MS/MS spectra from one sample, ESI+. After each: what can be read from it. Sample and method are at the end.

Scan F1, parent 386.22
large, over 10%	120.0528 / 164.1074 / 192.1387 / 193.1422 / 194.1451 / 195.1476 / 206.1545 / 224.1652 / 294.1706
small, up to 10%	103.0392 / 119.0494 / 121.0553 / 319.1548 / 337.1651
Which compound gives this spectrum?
By mass alone: 164.1074 C10H14NO+. RT 7.8 min.

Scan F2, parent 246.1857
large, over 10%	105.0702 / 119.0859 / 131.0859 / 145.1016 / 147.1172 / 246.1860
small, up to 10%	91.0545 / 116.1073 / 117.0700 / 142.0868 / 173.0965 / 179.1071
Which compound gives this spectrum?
By mass alone: 147.1172 C11H15+, 145.1016 C11H13+, 131.0859 C10H11+, 119.0859 C9H11+, 105.0702 C8H9+. RT 7.8 min.

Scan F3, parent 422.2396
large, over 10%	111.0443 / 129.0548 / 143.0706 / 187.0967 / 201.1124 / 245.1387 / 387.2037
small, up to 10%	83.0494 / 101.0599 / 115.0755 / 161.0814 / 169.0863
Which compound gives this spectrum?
By mass alone: 143.0706 C7H11O3+, 129.0548 C6H9O3+, 115.0755 C6H11O2+, 111.0443 C6H7O2+, 101.0599 C5H9O2+, 83.0494 C5H7O+. RT 8.1 min.

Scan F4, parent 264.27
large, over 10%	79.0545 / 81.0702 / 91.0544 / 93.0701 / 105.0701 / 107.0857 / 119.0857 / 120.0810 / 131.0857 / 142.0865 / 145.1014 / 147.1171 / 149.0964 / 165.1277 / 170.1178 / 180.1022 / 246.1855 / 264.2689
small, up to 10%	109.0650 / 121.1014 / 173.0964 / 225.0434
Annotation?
Reads as siloxane background ion. A better scan would help confirm this. Confidence 0.93. RT 8.2 min.

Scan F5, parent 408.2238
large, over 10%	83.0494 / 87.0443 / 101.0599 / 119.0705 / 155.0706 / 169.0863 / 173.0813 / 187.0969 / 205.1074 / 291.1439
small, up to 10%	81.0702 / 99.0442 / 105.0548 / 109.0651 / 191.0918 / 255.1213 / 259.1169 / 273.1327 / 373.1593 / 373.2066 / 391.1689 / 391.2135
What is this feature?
By mass alone: 155.0706 C8H11O3+, 119.0705 C5H11O3+, 105.0548 C4H9O3+, 101.0599 C5H9O2+, 87.0443 C4H7O2+, 83.0494 C5H7O+. RT 8.3 min.

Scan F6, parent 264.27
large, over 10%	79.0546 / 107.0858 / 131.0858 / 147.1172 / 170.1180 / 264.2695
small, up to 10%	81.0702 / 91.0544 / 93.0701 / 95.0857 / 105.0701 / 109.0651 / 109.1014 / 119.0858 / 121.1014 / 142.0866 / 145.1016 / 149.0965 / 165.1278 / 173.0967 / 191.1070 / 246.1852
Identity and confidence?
Reads as siloxane background ion. A better scan would help confirm this. Confidence 0.93. RT 8.3 min.

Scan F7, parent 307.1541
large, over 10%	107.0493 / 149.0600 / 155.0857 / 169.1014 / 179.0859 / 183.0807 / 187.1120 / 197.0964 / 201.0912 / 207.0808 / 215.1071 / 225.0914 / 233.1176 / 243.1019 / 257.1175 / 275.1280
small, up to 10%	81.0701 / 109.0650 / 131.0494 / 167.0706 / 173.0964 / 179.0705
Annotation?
By mass alone: 169.1014 C13H13+, 155.0857 C12H11+, 109.0650 C7H9O+, 107.0493 C7H7O+, 81.0701 C6H9+. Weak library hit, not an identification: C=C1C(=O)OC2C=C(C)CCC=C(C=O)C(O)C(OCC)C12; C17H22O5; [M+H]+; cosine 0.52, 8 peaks. RT 8.4 min.

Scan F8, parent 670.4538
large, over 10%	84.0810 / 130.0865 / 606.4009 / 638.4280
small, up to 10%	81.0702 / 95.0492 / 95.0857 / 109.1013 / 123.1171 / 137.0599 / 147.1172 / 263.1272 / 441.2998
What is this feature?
By mass alone: 130.0865 C6H12NO2+, 123.1171 C9H15+, 95.0857 C7H11+, 84.0810 C5H10N+, 81.0702 C6H9+. RT 8.7 min.

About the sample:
Source given for the study: environmental samples
MS platform: Q Exactive
Material: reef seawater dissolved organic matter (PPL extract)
Extract: solid-phase extraction (PPL)
Setting: coral reef, Moorea
Study: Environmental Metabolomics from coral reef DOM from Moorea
